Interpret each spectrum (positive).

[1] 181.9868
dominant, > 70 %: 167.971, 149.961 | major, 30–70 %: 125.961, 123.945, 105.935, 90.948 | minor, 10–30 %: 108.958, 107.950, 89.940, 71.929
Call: Likely inorganic or metal-containing ion. Estimated probability 0.80. tR 28.7 min.

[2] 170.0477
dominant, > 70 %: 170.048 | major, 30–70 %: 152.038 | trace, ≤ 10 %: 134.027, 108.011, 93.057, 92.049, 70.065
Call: Tentatively 2-(2-hydroxyethylamino)ethanesulfonic acid, O=S(=O)(O)CCNCCO or a related isomer (C4H11NO4S, [M+H]+). Class: Organic sulfonic acids and derivatives. Estimated probability 0.52. tR 28.7 min.
Candidates for C4H11NO4S [M+H]+, with the chance of each: 2-(2-hydroxyethylamino)ethanesulfonic acid, O=S(=O)(O)CCNCCO 0.45; something else 0.55
Peak assignments: 170.048: precursor; 152.038: C4H10NO3S+; 108.011: C2H6NO2S+; 70.065: C4H8N+

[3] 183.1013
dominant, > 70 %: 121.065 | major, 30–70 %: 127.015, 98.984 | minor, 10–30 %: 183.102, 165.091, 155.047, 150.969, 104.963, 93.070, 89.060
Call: Ion C10H15O3+, likely [M+H]+ of C10H14O3; structure open. Estimated probability 0.85. tR 28.8 min.
Candidates for C10H14O3 [M+H]+, with the chance of each: 2-(2-phenoxyethoxy)ethanol, OCCOCCOc1ccccc1 0.16; something else 0.84
Peak assignments: 183.102: precursor; 165.091: C10H13O2+; 121.065: C8H9O+; 93.070: C7H9+; 89.060: C4H9O2+

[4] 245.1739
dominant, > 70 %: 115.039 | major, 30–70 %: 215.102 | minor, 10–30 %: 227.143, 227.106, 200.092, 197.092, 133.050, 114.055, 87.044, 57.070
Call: Ion formula probably C13H25O4+. Estimated probability 0.64. tR 28.8 min.
Peak assignments: 133.050: C5H9O4+; 115.039: C5H7O3+; 87.044: C4H7O2+; 57.070: C4H9+

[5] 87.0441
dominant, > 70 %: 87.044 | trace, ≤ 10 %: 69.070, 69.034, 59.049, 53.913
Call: Ion C4H7O2+, likely [M+H]+ of C4H6O2; structure open. Estimated probability 0.89. tR 28.8 min.
Candidates for C4H6O2 [M+H]+, with the chance of each: CC(O)=CC=O 0.26; 3,3-dimethyloxiran-2-one, CC1(C)OC1=O 0.13; oxetane-2-carbaldehyde, O=CC1CCO1 0.10; 3-methyl-3H-dioxole, CC1C=COO1 0.04; something else 0.47
Peak assignments: 87.044: precursor; 69.034: C4H5O+; 59.049: C3H7O+

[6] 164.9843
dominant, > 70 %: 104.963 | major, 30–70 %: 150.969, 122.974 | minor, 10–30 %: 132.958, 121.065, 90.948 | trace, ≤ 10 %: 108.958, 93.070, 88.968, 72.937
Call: Reads as iron adduct ion (FeC3H9O4+). Estimated probability 0.97. tR 28.8 min.

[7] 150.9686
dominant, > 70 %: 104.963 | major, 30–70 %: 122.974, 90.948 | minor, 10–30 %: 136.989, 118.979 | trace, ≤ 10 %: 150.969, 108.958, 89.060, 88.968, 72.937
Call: Likely inorganic or metal-containing ion. Estimated probability 0.80. tR 28.8 min.

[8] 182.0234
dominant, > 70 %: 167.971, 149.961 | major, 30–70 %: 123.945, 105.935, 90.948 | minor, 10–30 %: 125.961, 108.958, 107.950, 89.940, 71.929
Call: Likely inorganic or metal-containing ion. Estimated probability 0.80. tR 28.8 min.

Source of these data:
Acquired on: Q Exactive HF
Study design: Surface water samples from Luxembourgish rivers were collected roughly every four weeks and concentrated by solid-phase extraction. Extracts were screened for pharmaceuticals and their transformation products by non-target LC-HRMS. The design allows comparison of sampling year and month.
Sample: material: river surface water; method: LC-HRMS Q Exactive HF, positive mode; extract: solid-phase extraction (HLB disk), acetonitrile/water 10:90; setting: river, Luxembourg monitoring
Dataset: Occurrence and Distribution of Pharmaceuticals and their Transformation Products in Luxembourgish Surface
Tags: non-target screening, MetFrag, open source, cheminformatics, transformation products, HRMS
